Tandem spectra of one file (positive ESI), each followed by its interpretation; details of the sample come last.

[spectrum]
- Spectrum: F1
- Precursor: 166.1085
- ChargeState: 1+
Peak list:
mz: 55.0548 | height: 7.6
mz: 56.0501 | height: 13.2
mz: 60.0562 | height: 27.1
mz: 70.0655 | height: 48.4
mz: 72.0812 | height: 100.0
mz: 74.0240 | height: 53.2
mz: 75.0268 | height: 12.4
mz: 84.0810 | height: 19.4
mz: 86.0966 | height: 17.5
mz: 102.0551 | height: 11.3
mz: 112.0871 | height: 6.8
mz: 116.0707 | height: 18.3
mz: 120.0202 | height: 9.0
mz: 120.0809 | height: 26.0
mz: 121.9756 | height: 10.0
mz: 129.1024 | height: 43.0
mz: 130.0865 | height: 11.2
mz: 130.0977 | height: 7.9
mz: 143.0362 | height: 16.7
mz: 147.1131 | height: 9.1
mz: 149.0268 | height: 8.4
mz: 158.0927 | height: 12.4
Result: Precursor loses 2 H2O to 130.0865. Small ions: 129.1024 C6H13N2O+, 120.0809 C8H10N+, 112.0871 C5H10N3+, 86.0966 C5H12N+, 72.0812 C4H10N+. tR 65 s.

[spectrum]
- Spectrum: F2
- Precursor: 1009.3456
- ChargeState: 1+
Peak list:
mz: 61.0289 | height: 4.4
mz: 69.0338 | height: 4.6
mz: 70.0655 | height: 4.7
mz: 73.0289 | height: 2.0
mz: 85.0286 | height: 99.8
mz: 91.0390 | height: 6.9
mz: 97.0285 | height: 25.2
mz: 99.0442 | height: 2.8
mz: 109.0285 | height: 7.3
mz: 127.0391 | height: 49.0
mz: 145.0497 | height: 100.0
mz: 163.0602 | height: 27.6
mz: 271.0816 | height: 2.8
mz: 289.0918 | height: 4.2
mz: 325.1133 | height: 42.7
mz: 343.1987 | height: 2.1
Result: Small ions: 163.0602 C6H11O5+, 145.0497 C6H9O4+, 127.0391 C6H7O3+, 109.0285 C6H5O2+, 97.0285 C5H5O2+, 91.0390 C3H7O3+, 85.0286 C4H5O2+. tR 68 s.

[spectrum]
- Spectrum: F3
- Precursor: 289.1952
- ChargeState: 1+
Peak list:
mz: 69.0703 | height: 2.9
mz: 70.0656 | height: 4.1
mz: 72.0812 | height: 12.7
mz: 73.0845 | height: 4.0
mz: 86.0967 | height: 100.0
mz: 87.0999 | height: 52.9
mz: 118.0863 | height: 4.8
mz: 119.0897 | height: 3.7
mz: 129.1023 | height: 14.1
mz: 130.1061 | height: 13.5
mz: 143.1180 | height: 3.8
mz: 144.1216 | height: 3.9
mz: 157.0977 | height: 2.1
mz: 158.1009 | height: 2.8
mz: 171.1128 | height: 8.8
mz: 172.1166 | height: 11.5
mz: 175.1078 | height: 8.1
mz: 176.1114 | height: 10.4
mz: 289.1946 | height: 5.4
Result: Small ions: 171.1128 C8H15N2O2+, 129.1023 C6H13N2O+, 86.0967 C5H12N+, 72.0812 C4H10N+. tR 194 s.

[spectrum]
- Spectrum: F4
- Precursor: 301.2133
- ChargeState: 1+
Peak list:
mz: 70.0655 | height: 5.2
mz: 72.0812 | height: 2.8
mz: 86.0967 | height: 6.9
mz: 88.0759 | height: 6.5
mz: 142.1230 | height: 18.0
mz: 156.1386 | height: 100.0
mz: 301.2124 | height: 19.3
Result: Formula candidates: C15H29N2O4+, score 0.60. Top candidate: [M+H]+ of C15H28N2O4. If C15H29N2O4+: main product ions: 156.1386 C9H18NO+, 142.1230 C8H16NO+, 88.0759 C4H10NO+, 86.0967 C5H12N+, 70.0655 C4H8N+. tR 228 s.

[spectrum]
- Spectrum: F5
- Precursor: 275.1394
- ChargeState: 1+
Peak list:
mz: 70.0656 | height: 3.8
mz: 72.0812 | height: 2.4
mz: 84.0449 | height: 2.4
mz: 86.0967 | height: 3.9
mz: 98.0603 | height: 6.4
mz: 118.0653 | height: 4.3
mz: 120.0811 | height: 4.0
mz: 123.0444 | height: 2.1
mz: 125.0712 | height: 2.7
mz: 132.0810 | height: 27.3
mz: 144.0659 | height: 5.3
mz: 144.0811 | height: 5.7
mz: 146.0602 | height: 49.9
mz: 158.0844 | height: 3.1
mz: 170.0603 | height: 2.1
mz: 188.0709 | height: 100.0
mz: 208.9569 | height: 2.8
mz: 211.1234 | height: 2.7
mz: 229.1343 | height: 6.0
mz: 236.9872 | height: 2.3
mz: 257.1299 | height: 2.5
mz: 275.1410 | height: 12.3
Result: [M+H]+ of C15H18N2O3; a weak lead is 3-(1H-indol-3-yl)-2-(2-methylpropanamido)propanoic acid, CC(C)C(=O)NC(Cc1c[nH]c2ccccc12)C(=O)O or something close to it. tR 246 s.
Annotated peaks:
  m/z 98.0603 C5H8NO+ (C10H11NO2 lost)
  m/z 118.0653 C8H8N+ (C7H11NO3 lost)
  m/z 120.0811 C8H10N+ (C7H9NO3 lost)
  m/z 132.0810 C9H10N+ (C6H9NO3 lost)
  m/z 144.0659 C6H10NO3+ (C9H9N lost)
  m/z 144.0811 C10H10N+ (C5H9NO3 lost)
  m/z 146.0602 C9H8NO+ (C6H11NO2 lost)
  m/z 188.0709 C11H10NO2+ (C4H9NO lost)
  m/z 229.1343 C14H17N2O+ (CH2O2 lost)
  m/z 275.1410 C15H19N2O3+ precursor

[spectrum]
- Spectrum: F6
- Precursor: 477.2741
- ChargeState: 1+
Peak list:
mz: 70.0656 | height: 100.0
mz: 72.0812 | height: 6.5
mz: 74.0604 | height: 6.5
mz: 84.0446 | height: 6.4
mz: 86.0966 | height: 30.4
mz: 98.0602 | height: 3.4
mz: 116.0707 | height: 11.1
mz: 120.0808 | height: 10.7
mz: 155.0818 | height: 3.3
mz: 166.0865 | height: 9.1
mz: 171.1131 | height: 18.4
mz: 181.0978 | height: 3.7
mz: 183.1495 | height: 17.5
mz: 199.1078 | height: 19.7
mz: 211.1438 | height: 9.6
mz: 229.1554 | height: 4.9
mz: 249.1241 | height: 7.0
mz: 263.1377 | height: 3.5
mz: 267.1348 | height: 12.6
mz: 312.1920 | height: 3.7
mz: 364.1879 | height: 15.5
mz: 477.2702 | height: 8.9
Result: Ion formula probably C21H41N4O6S+. This spectrum alone may not be enough to confirm it. tR 336 s.
Annotated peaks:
  m/z 70.0656 C4H8N+
  m/z 72.0812 C4H10N+
  m/z 74.0604 C3H8NO+
  m/z 84.0446 C4H6NO+
  m/z 86.0966 C5H12N+
  m/z 116.0707 C5H10NO2+
  m/z 120.0808 C8H10N+
  m/z 166.0865 C9H12NO2+
  m/z 171.1131 C8H15N2O2+
  m/z 183.1495 C10H19N2O+
  m/z 199.1078 C9H15N2O3+
  m/z 211.1438 C11H19N2O2+
  m/z 229.1554 C11H21N2O3+
  m/z 249.1241 C13H17N2O3+
  m/z 267.1348 C13H19N2O4+
  m/z 477.2702 C21H41N4O6S+ precursor

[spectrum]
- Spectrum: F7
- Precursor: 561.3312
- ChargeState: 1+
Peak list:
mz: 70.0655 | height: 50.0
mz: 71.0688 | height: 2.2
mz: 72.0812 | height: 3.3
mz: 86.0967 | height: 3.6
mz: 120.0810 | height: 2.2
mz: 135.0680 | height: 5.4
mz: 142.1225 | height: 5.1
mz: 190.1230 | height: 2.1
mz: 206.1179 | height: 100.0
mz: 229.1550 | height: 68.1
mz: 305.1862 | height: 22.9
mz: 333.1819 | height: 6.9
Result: Small ions: 142.1225 C8H16NO+, 70.0655 C4H8N+. tR 349 s.

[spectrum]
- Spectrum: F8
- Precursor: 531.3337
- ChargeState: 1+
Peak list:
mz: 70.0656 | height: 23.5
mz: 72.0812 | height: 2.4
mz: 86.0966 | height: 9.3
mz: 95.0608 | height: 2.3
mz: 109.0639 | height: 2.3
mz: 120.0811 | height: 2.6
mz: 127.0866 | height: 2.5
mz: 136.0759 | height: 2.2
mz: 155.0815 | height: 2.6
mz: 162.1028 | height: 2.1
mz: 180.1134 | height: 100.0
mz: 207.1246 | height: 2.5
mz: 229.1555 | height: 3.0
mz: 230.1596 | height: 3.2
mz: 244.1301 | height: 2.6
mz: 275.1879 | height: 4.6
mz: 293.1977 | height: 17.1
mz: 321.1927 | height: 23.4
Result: Ion formula probably C32H43N4O3+. tR 356 s.
Annotated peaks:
  m/z 70.0656 C4H8N+
  m/z 86.0966 C5H12N+
  m/z 180.1134 C9H14N3O+
  m/z 275.1879 C15H23N4O+
  m/z 293.1977 C15H25N4O2+
  m/z 321.1927 C16H25N4O3+

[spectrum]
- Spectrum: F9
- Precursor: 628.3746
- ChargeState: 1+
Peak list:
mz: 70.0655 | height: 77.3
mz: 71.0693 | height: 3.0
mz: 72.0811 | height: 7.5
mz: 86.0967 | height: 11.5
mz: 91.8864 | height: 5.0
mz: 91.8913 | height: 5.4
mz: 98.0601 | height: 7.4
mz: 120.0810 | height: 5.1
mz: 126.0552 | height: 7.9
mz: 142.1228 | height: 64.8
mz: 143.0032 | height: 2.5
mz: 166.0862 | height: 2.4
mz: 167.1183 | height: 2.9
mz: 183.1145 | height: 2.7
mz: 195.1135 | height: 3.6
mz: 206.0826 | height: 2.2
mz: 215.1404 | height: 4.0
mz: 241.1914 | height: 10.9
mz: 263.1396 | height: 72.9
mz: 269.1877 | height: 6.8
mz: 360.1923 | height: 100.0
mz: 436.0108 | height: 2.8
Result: Formula candidates: C38H50N3O5+, score 0.12. Small ions: 142.1228 C8H16NO+, 126.0552 C6H8NO2+, 120.0810 C8H10N+, 98.0601 C5H8NO+, 86.0967 C5H12N+, 72.0811 C4H10N+, 70.0655 C4H8N+. tR 385 s.

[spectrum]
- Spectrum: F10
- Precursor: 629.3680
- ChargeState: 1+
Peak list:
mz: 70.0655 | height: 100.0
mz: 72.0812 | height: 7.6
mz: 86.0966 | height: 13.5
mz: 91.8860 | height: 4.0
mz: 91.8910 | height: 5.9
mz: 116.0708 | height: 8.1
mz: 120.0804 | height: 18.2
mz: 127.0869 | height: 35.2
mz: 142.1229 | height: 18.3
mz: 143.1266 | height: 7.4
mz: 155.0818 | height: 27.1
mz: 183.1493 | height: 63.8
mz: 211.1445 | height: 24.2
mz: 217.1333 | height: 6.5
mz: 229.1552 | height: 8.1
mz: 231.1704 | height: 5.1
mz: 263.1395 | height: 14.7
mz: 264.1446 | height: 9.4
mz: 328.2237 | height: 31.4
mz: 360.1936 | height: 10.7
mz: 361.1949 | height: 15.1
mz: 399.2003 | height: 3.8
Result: [M+H]+ of C32H48N6O7; a weak lead is CCC(C)C(NC(=O)C1CCCN1C(=O)C(Cc1ccccc1)NC(=O)C1CCCN1C(=O)CN)C(=O)NC(C(=O)O)C(C)C or something close to it. Likely class: Polypeptides. tR 391 s.
Possible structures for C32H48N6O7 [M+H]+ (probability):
  44% CCC(C)C(NC(=O)C1CCCN1C(=O)C(Cc1ccccc1)NC(=O)C1CCCN1C(=O)CN)C(=O)NC(C(=O)O)C(C)C
  7% CC(C)CC(NC(=O)C1CCCN1C(=O)C(Cc1ccccc1)NC(=O)C1CCCN1C(=O)CN)C(=O)NC(C(=O)O)C(C)C (in silico)
  49% other
Annotated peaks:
  m/z 70.0655 C4H8N+
  m/z 72.0812 C4H10N+
  m/z 86.0966 C5H12N+
  m/z 116.0708 C5H10NO2+
  m/z 120.0804 C8H10N+
  m/z 127.0869 C6H11N2O+
  m/z 142.1229 C8H16NO+
  m/z 155.0818 C7H11N2O2+
  m/z 183.1493 C10H19N2O+
  m/z 211.1445 C11H19N2O2+
  m/z 217.1333 C13H17N2O+
  m/z 229.1552 C11H21N2O3+
  m/z 231.1704 C11H23N2O3+
  m/z 263.1395 C14H19N2O3+
  m/z 264.1446 C11H22NO6+
  m/z 328.2237 C16H30N3O4+
  m/z 360.1936 C21H28O5+•
  m/z 361.1949 C14H27N5O6+•

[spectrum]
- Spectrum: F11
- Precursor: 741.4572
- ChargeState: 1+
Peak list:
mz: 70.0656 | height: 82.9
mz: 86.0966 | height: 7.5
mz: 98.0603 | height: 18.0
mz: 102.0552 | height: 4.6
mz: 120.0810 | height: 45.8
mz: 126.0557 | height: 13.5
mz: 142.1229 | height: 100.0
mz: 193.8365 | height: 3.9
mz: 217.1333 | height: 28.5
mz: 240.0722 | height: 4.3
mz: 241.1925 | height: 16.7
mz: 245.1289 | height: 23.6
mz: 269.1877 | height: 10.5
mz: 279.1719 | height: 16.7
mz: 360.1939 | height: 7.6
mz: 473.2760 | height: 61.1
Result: Small ions: 142.1229 C8H16NO+, 126.0557 C6H8NO2+, 120.0810 C8H10N+, 98.0603 C5H8NO+, 86.0966 C5H12N+, 70.0656 C4H8N+. tR 439 s.

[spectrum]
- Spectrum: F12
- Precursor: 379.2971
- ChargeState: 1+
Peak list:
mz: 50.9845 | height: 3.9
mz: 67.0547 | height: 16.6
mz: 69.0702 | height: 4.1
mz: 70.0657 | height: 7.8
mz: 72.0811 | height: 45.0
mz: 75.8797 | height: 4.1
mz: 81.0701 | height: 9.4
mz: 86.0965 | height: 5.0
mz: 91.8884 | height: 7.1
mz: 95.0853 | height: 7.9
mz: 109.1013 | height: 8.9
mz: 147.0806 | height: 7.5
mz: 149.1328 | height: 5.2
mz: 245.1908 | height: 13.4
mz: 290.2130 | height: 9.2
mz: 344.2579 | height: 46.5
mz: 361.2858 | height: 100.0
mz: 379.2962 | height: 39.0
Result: Ion C22H39N2O3+, likely [M+H]+ of C22H38N2O3; structure open. tR 490 s.
Annotated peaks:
  m/z 67.0547 C5H7+
  m/z 69.0702 C5H9+
  m/z 70.0657 C4H8N+
  m/z 72.0811 C4H10N+
  m/z 81.0701 C6H9+
  m/z 86.0965 C5H12N+
  m/z 95.0853 C7H11+
  m/z 109.1013 C8H13+
  m/z 147.0806 C10H11O+
  m/z 149.1328 C11H17+
  m/z 245.1908 C17H25O+ (C5H14N2O2 lost)
  m/z 344.2579 C22H34NO2+ (H2O + NH3 lost)
  m/z 361.2858 C22H37N2O2+ (H2O lost)
  m/z 379.2962 C22H39N2O3+ precursor

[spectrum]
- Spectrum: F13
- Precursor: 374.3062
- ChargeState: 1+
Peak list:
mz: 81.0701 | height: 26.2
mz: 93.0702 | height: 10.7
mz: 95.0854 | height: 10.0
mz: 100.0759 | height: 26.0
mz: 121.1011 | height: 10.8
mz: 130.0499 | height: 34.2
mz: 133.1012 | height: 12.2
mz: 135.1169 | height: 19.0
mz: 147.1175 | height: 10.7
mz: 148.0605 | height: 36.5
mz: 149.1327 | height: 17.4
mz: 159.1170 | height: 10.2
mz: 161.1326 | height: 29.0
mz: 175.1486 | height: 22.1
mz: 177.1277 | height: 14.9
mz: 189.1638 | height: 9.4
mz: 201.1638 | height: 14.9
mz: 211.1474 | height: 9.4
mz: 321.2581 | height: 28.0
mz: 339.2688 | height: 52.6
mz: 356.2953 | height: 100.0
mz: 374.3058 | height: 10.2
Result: Ion formula probably C24H40NO2+. tR 578 s.
Possible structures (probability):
  18% CC(CCC(N)=O)C1CCC2C3CC=C4CC(O)CCC4(C)C3CCC12C as [M+H]+
  5% CC(CCC(N)=O)C1CCC2C3C(O)CC4CC(O)CCC4(C)C3CCC12C as [M+H-H2O]+
  4% CC(CCC(N)=O)C1CCC2C3CC(O)C4CC(O)CCC4(C)C3CCC12C as [M+H-H2O]+ (in silico)
  73% other
Annotated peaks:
  m/z 81.0701 C6H9+
  m/z 93.0702 C7H9+
  m/z 95.0854 C7H11+
  m/z 100.0759 C5H10NO+
  m/z 121.1011 C9H13+
  m/z 133.1012 C10H13+
  m/z 135.1169 C10H15+
  m/z 147.1175 C11H15+
  m/z 149.1327 C11H17+
  m/z 159.1170 C12H15+
  m/z 161.1326 C12H17+
  m/z 175.1486 C13H19+ (C11H21NO2 lost)
  m/z 177.1277 C12H17O+ (C12H23NO lost)
  m/z 189.1638 C14H21+ (C10H19NO2 lost)
  m/z 201.1638 C15H21+ (C9H19NO2 lost)
  m/z 321.2581 C24H33+ (2 H2O + NH3 lost)
  m/z 339.2688 C24H35O+ (H2O + NH3 lost)
  m/z 356.2953 C24H38NO+ (H2O lost)
  m/z 374.3058 C24H40NO2+ precursor

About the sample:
Source given for the study: 818|Bacteroides thetaiotaomicron
Acquired on: Q Exactive
Preparation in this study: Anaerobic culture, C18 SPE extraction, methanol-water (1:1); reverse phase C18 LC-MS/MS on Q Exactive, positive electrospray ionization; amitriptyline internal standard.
Extract: C18 SPE, methanol-water (1:1)
Treatment: Buns extract
Time: 0 h
Method: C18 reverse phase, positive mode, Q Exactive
Medium: PSB
Project: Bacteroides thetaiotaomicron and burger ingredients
